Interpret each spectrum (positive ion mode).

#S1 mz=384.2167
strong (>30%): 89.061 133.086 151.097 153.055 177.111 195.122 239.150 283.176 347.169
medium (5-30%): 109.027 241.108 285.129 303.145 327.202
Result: Small ions: 89.061 C4H9O2+. Often a marker: 89.061 (polyethylene glycol unit); isomers are possible. RT 175 s.

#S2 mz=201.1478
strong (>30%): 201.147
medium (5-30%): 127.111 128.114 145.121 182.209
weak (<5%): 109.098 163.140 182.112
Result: Composition C11H21O3+; not identified further. This scan alone may not settle the call. RT 419 s.

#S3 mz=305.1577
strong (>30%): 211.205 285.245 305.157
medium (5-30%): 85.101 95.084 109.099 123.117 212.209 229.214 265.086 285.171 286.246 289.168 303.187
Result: Small ions: 85.101 C6H13+. RT 390 s.

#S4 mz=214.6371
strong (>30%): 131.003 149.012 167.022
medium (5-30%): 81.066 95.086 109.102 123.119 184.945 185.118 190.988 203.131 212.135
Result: Unassigned. RT 426 s.

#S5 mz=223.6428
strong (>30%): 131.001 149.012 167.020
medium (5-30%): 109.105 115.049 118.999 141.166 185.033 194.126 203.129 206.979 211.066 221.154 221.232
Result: Unassigned. RT 425 s.

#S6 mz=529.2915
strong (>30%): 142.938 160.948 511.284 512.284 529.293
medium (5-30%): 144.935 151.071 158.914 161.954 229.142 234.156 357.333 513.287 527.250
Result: Losses from the precursor: H2O to 511.284. RT 565 s.

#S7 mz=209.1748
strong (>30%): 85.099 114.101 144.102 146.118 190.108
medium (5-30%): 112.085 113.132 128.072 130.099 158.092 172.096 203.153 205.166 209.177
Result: Unassigned. RT 275 s.

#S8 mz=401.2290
strong (>30%): 401.231 [precursor]
medium (5-30%): 89.061 [C4H9O2+] 103.076 [C5H11O2+] 117.092 [C6H13O2+] 133.086 [C6H13O3+] 147.102 [C7H15O3+] 177.111 [C8H17O4+] 180.106 191.128 [C9H19O4+] 285.166 [C10H25N2O7+]
weak (<5%): 148.105 161.120 221.070 251.081
Result: Best ion formula, uncertain: C19H33N2O7+. This spectrum alone may not be enough to confirm it. (p = 0.63). RT 264 s.

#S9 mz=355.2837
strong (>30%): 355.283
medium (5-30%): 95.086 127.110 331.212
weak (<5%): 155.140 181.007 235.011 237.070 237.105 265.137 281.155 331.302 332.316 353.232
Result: Best ion formula, uncertain: C21H39O4+. This ion alone may not settle the call. RT 453 s.

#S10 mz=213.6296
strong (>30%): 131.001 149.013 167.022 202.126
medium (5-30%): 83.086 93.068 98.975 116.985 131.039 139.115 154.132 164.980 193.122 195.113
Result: Unknown. RT 406 s.

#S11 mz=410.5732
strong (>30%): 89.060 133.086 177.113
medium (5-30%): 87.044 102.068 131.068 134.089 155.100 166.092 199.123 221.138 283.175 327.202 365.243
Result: Small ions: 89.060 C4H9O2+, 87.044 C4H7O2+. Often a marker: 89.060 (polyethylene glycol unit); isomers are possible. RT 219 s.

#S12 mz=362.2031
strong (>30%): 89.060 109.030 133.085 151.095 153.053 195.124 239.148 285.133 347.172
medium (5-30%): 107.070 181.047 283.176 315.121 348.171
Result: Small ions: 107.070 C4H11O3+, 89.060 C4H9O2+. Often a marker: 89.060 (polyethylene glycol unit); isomers are possible. RT 173 s.

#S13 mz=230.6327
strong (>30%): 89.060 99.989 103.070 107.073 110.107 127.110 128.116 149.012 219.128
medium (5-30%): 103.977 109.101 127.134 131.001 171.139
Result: Unassigned. RT 418 s.

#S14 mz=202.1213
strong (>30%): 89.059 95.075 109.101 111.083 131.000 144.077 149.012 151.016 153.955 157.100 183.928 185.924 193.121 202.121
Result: Losses from the precursor: CH3NO to 157.100. RT 407 s.

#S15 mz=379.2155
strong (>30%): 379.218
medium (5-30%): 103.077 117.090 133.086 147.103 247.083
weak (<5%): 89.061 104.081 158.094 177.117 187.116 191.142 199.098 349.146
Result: Small ions: 103.077 C5H11O2+, 89.061 C4H9O2+. Often a marker: 89.061 (polyethylene glycol unit); isomers are possible. RT 263 s.

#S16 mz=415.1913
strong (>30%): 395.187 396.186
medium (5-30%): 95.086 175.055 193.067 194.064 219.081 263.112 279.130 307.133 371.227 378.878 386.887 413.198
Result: Losses from the precursor: HF to 395.187. Small ions: 95.086 C7H11+. RT 149 s.

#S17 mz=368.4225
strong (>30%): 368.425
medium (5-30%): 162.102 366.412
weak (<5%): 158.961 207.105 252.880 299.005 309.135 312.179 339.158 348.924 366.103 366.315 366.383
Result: Best ion formula, uncertain: C25H54N+. This scan alone may not settle the call. RT 545 s.

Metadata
Sample origin: Homo sapiens
Acquired on: maXis
This injection: extract: ethanol-water 1:1; material: facial skin swab; method: C18 reverse phase, ESI positive, maXis; clinical group: healthy
Data set: Shiseido skin samples
Accession: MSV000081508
